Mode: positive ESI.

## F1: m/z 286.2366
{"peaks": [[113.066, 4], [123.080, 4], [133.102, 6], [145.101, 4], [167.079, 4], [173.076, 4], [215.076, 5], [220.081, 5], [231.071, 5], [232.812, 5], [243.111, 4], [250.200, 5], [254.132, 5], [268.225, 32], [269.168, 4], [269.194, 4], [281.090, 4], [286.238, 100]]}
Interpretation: Tentative composition C16H32NO3+. Observed at 3.1 min.

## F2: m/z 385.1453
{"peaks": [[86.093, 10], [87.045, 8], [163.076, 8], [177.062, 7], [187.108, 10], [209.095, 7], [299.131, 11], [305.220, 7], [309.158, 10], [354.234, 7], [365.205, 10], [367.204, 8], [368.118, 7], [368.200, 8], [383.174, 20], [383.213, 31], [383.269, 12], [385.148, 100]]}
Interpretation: Tentative composition C16H26NaO9+. Another ion of the same compound would help confirm this. Observed at 3.2 min.

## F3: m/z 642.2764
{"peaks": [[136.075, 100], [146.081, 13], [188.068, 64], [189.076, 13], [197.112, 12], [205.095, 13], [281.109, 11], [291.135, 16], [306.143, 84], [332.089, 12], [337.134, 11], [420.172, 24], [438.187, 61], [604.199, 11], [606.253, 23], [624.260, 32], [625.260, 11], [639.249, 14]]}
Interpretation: Mass differences fit 2 H2O to 606.253. Fragments with one fitting formula: 146.081 C6H12NO3+, 136.075 C8H10NO+. Possible markers: 136.075 (tyrosine immonium). Observed at 3.1 min.

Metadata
Species: Mus musculus
Mass spectrometer: maXis
Study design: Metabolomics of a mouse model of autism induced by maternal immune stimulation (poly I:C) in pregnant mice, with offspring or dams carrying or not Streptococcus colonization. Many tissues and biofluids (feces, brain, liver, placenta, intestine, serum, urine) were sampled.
This injection: material: feces
Study: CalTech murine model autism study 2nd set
